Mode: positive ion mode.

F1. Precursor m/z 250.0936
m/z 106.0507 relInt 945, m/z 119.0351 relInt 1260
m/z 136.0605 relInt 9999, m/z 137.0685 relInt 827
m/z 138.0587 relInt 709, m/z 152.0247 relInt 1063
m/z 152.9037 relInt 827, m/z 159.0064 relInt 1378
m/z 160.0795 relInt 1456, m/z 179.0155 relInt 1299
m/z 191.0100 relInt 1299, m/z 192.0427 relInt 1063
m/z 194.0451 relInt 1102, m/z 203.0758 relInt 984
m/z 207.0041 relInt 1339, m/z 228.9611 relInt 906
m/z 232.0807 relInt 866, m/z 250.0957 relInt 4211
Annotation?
Composition C10H12N5O3+; not identified further. This ion alone may not settle the call. tR 0.8 min.

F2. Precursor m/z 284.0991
m/z 89.0579 relInt 337, m/z 110.0365 relInt 235
m/z 131.0591 relInt 481, m/z 132.0131 relInt 889
m/z 132.1036 relInt 317, m/z 133.1043 relInt 266
m/z 135.0340 relInt 593, m/z 136.0599 relInt 378
m/z 138.0708 relInt 184, m/z 152.0571 relInt 9999 assignment C5H6N5O+ loss of C5H8O4
m/z 153.0418 relInt 798 assignment C5H5N4O2+ loss of C5H9NO3, m/z 153.0602 relInt 1636
m/z 154.0431 relInt 194, m/z 154.0614 relInt 194
m/z 166.0677 relInt 153, m/z 179.0794 relInt 194
m/z 191.0198 relInt 215, m/z 193.0055 relInt 256
m/z 201.1073 relInt 215, m/z 203.0516 relInt 511
m/z 225.2229 relInt 164, m/z 229.0186 relInt 153
m/z 234.9896 relInt 266, m/z 239.1135 relInt 256
m/z 244.1667 relInt 204, m/z 265.0137 relInt 184
m/z 267.1459 relInt 296, m/z 284.0977 relInt 1166 assignment C10H14N5O5+ (precursor)
Identity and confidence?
Composition C10H14N5O5+; not identified further. This scan alone may not settle the call. Confidence 0.93. tR 0.5 min.

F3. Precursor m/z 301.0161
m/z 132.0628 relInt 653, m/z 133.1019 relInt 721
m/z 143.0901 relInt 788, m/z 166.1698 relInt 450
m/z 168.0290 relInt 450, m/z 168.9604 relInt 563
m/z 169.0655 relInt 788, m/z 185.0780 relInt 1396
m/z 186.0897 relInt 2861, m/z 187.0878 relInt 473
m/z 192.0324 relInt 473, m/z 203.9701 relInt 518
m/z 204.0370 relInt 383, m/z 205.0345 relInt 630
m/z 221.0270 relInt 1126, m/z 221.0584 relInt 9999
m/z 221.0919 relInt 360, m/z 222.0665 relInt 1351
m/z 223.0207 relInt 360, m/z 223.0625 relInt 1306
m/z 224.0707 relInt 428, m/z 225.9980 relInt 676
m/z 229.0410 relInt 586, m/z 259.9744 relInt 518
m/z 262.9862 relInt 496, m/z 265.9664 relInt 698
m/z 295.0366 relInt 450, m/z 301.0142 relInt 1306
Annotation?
Neutral losses: SO3 to 221.0584. No formula scored well. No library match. tR 1.4 min.

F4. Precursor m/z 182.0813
m/z 83.0531 relInt 386, m/z 85.0627 relInt 344
m/z 91.0568 relInt 510, m/z 95.0506 relInt 510
m/z 107.0481 relInt 413, m/z 116.0128 relInt 344
m/z 119.0482 relInt 1791, m/z 120.0488 relInt 358
m/z 121.0636 relInt 358, m/z 123.0447 relInt 3828 assignment C7H7O2+ loss of C2H5NO
m/z 124.0429 relInt 468, m/z 127.0749 relInt 386 assignment C7H11O2+ loss of C2HNO
m/z 136.0764 relInt 9423 assignment C8H10NO+ tyrosine immonium, m/z 137.0478 relInt 441
m/z 137.0810 relInt 565, m/z 141.9585 relInt 964
m/z 147.0413 relInt 923, m/z 158.0264 relInt 386
m/z 159.9694 relInt 606, m/z 161.0825 relInt 441
m/z 164.0128 relInt 358, m/z 165.0121 relInt 358
m/z 165.0283 relInt 482, m/z 165.0538 relInt 8344
m/z 166.0578 relInt 771, m/z 172.9986 relInt 579
m/z 177.9834 relInt 606, m/z 182.0818 relInt 9999 assignment C9H12NO3+ (precursor)
What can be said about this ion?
Tyrosine, NC(Cc1ccc(O)cc1)C(=O)O; C9H11NO3, [M+H]+. No standard was run. Class: Carboxylic acids and derivatives. This scan alone may not settle the call. Confidence 0.91. tR 0.4 min.
Chance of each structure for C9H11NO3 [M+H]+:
- Tyrosine, NC(Cc1ccc(O)cc1)C(=O)O (0.91)
- other (0.09)

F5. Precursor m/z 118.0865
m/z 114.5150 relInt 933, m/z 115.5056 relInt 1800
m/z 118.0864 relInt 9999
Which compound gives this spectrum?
Composition C5H12NO2+; not identified further. This scan alone may not settle the call. tR 1.6 min.

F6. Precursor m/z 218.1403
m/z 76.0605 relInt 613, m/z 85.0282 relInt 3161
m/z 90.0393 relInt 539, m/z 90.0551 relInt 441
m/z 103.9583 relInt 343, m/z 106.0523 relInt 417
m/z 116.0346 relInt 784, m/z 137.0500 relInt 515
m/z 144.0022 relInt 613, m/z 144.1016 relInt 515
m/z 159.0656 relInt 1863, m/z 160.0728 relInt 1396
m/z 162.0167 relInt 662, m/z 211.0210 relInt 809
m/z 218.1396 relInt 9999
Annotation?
Small ions: 159.0656 C7H11O4+, 116.0346 C4H6NO3+, 90.0551 C3H8NO2+, 85.0282 C4H5O2+. No formula scored well. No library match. tR 0.6 min.

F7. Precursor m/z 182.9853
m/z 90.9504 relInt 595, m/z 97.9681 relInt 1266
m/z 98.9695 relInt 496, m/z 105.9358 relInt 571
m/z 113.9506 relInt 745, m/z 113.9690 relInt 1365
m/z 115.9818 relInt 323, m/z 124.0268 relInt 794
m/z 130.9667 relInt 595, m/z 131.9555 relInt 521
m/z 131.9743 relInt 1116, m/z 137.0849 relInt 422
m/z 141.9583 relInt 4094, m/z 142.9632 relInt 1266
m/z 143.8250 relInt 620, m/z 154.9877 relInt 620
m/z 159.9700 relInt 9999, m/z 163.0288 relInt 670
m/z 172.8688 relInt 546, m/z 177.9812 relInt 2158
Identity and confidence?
Reads as inorganic or metal-containing ion. Confidence 0.80. tR 1.3 min.

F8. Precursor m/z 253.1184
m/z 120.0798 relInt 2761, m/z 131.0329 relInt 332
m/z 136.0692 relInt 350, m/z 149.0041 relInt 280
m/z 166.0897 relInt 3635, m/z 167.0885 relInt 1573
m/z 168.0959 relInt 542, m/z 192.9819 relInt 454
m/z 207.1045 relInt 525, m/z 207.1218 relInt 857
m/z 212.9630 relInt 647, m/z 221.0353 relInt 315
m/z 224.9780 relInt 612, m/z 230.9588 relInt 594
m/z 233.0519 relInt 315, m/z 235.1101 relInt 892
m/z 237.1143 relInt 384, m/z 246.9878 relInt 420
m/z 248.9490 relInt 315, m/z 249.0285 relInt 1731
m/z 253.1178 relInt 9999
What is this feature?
Tentative composition C12H17N2O4+. This scan alone may not settle the call. tR 1.7 min.

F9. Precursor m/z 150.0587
m/z 84.0431 relInt 555, m/z 85.0488 relInt 189
m/z 101.0181 relInt 314, m/z 102.0581 relInt 587
m/z 103.0960 relInt 262, m/z 104.0533 relInt 4067 assignment C4H10NS+ loss of CH2O2
m/z 110.0120 relInt 199, m/z 114.0368 relInt 283 assignment C5H8NS+ loss of 2 H2O
m/z 119.0194 relInt 419, m/z 128.0206 relInt 597
m/z 131.0561 relInt 472, m/z 132.8926 relInt 168
m/z 133.0323 relInt 4621 assignment C5H9O2S+ loss of NH3, m/z 133.1198 relInt 168
m/z 135.0284 relInt 493, m/z 146.9993 relInt 272
m/z 150.0584 relInt 9999 assignment C5H12NO2S+ (precursor)
Identity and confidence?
[M+H]+ of C5H11NO2S, probably Methionine, CSCCC(N)C(=O)O. Class: Carboxylic acids and derivatives. This scan alone may not settle the call. Confidence 0.85. tR 0.4 min.
Chance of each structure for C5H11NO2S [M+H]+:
- Methionine, CSCCC(N)C(=O)O (0.85)
- other (0.15)

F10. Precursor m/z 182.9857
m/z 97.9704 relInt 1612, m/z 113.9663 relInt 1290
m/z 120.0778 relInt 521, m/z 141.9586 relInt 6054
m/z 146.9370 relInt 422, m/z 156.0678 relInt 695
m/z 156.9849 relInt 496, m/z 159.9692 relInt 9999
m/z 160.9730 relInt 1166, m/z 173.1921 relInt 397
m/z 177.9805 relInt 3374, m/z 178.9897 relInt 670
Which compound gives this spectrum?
Reads as inorganic or metal-containing ion. Confidence 0.80. tR 0.7 min.

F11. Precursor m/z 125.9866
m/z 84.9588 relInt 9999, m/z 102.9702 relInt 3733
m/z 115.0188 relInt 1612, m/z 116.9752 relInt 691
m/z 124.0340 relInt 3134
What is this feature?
Reads as calcium adduct ion (CaC3H4NO2+). This scan alone may not settle the call. Confidence 0.87. tR 1.7 min.

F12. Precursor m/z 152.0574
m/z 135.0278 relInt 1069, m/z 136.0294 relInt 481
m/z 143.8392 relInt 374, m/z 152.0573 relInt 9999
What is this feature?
Tentative composition C5H6N5O+. This scan alone may not settle the call. tR 0.6 min.

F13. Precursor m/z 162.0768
m/z 84.0441 relInt 2076 assignment C4H6NO+ loss of C2H6O3, m/z 85.0297 relInt 371
m/z 85.0475 relInt 286, m/z 87.0095 relInt 131
m/z 98.0624 relInt 69, m/z 102.0560 relInt 171
m/z 102.0875 relInt 160, m/z 103.0391 relInt 332 assignment C4H7O3+ loss of C2H5NO
m/z 104.0454 relInt 160, m/z 113.0675 relInt 137
m/z 116.0718 relInt 4715 assignment C5H10NO2+ loss of CH2O2, m/z 117.0537 relInt 103
m/z 117.9969 relInt 86, m/z 125.0484 relInt 97
m/z 127.0580 relInt 69, m/z 128.0391 relInt 114
m/z 129.9637 relInt 143, m/z 130.0491 relInt 2624
m/z 144.0704 relInt 371, m/z 145.0507 relInt 1006 assignment C6H9O4+ loss of NH3
m/z 147.0454 relInt 229, m/z 157.1095 relInt 177
m/z 160.1357 relInt 217, m/z 162.0765 relInt 9999 assignment C6H12NO4+ (precursor)
Identity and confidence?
[M+H]+ of C6H11NO4, probably Glutamic acid gamma methyl ester, COC(=O)CCC(N)C(=O)O. Class: Carboxylic acids and derivatives. This scan alone may not settle the call. Confidence 0.77. tR 0.4 min.
Chance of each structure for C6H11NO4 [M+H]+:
- Glutamic acid gamma methyl ester, COC(=O)CCC(N)C(=O)O (0.77)
- other (0.23)

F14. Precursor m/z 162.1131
m/z 84.0444 relInt 605 assignment C4H6NO+ loss of C3H10O2, m/z 85.0250 relInt 50
m/z 85.0470 relInt 57, m/z 86.0496 relInt 54
m/z 102.0541 relInt 91, m/z 102.0908 relInt 209 assignment C5H12NO+ loss of C2H4O2
m/z 103.0401 relInt 315 assignment C4H7O3+ loss of C3H9N, m/z 103.0605 relInt 63
m/z 104.0410 relInt 62, m/z 116.0708 relInt 1709 assignment C5H10NO2+ loss of C2H6O
m/z 117.0660 relInt 112, m/z 130.0494 relInt 900
m/z 144.0639 relInt 55, m/z 145.0294 relInt 120
m/z 145.0500 relInt 251, m/z 148.0577 relInt 60
m/z 162.1129 relInt 9999 assignment C7H16NO3+ (precursor)
Which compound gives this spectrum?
Tentative composition C7H16NO3+. This ion alone may not settle the call. Confidence 0.56. tR 0.3 min.

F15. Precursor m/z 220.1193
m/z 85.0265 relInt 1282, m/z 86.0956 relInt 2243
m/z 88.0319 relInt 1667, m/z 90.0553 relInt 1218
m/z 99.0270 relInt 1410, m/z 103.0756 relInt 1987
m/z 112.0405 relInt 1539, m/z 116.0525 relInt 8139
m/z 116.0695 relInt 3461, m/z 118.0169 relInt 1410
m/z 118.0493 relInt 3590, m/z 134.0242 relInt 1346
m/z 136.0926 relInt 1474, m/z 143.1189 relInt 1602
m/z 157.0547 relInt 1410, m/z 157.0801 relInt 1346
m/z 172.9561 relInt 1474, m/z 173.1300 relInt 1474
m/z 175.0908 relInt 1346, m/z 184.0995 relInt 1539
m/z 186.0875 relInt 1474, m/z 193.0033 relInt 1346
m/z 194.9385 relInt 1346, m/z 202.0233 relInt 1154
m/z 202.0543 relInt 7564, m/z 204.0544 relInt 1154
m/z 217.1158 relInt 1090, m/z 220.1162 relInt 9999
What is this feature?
Neutral losses: 2 H2O to 184.0995. Small ions: 143.1189 C7H15N2O+, 103.0756 C5H11O2+, 90.0553 C3H8NO2+. No formula scored well. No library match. tR 0.8 min.

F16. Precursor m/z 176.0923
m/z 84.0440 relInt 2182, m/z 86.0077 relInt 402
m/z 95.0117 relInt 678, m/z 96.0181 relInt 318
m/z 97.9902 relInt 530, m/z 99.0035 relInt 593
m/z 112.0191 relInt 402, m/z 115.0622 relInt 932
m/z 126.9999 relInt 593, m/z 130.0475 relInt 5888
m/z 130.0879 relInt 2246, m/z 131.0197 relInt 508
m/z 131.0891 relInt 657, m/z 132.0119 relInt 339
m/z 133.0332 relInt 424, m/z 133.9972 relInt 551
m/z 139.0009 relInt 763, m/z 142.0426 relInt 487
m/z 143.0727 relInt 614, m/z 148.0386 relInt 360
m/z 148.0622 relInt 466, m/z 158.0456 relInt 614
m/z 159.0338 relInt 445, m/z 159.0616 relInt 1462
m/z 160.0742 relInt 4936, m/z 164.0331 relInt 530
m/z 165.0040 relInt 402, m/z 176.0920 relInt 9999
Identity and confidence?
Likely formula C7H13NO4 ([M+H]+, ion C7H14NO4+). tR 0.5 min.

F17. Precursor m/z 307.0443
m/z 84.0443 relInt 779 assignment C4H6NO+, m/z 130.0498 relInt 3134 assignment C5H8NO3+ loss of C5H4KN3O2
m/z 130.0866 relInt 199, m/z 131.0486 relInt 512
m/z 140.0172 relInt 417, m/z 142.9490 relInt 240
m/z 148.0028 relInt 417, m/z 158.9219 relInt 213
m/z 162.0224 relInt 729, m/z 174.0209 relInt 222
m/z 175.0022 relInt 1576 assignment C5H4KN4O+ loss of C5H8O4, m/z 177.0052 relInt 208
m/z 177.0344 relInt 467, m/z 179.0500 relInt 254
m/z 183.0791 relInt 231, m/z 184.0753 relInt 358
m/z 199.0724 relInt 330 assignment C8H11N2O4+ loss of C2HKN2O, m/z 211.0744 relInt 208
m/z 231.0439 relInt 906, m/z 235.0199 relInt 322
m/z 243.0418 relInt 276, m/z 257.0748 relInt 204
m/z 267.0586 relInt 226, m/z 271.0686 relInt 222
m/z 274.0468 relInt 231, m/z 276.0673 relInt 231
m/z 277.0697 relInt 245, m/z 307.0459 relInt 9999 assignment C10H12KN4O5+ (precursor)
Best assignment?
Tentative composition C10H12KN4O5+. This ion alone may not settle the call. Confidence 0.55. tR 0.3 min.

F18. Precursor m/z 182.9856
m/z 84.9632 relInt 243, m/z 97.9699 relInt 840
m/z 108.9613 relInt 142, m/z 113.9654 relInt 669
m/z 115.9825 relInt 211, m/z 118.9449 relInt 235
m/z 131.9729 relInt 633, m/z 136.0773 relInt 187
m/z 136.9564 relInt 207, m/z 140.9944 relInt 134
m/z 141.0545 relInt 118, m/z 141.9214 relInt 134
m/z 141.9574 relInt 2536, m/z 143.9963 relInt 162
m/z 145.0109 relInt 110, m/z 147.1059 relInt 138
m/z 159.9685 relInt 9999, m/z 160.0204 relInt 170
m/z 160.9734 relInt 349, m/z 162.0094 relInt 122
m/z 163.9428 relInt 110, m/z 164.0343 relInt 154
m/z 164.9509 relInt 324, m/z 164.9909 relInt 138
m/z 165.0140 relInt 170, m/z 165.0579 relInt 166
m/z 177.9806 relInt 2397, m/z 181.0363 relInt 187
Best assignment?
Reads as inorganic or metal-containing ion. Confidence 0.80. tR 2.0 min.

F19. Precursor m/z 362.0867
m/z 83.0522 relInt 126, m/z 86.0950 relInt 209
m/z 97.0286 relInt 872 assignment C5H5O2+, m/z 110.0734 relInt 221
m/z 119.0361 relInt 278, m/z 120.0400 relInt 152
m/z 136.0622 relInt 9999 assignment C5H6N5+, m/z 137.0628 relInt 1239
m/z 152.0542 relInt 152, m/z 160.0807 relInt 183
m/z 163.0763 relInt 341, m/z 193.0108 relInt 158
m/z 193.0921 relInt 234, m/z 198.0813 relInt 190
m/z 207.9949 relInt 126, m/z 211.0022 relInt 152
m/z 255.0844 relInt 139, m/z 264.9541 relInt 171
m/z 265.9956 relInt 253, m/z 302.9760 relInt 164
m/z 308.0858 relInt 126, m/z 310.0135 relInt 139
m/z 320.9879 relInt 145, m/z 321.0351 relInt 145
m/z 338.9981 relInt 272, m/z 343.1530 relInt 177
m/z 360.0307 relInt 177, m/z 362.0850 relInt 4804 assignment C11H17N5O7P+ (precursor)
Annotation?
Likely formula C11H16N5O7P ([M+H]+, ion C11H17N5O7P+). Confidence 0.95. tR 0.5 min.
Chance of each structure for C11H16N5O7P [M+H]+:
- COP(=O)(O)OCC1OC(n2cnc3c(N)ncnc32)C(O)C1O (0.16)
- other (0.84)

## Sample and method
Sample origin: Mus musculus
Mass spectrometer: Bruker impact HD (Q-TOF)
Preparation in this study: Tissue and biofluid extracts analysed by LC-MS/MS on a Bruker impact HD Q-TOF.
This injection: time: embryonic day 17.5; material: colon; treatment: saline (vehicle control)
Study: Maternal and fetal metabolites during MIA (mouse) E17.5
Tags: Microbiome, pregnancy, fetomaternal
MassIVE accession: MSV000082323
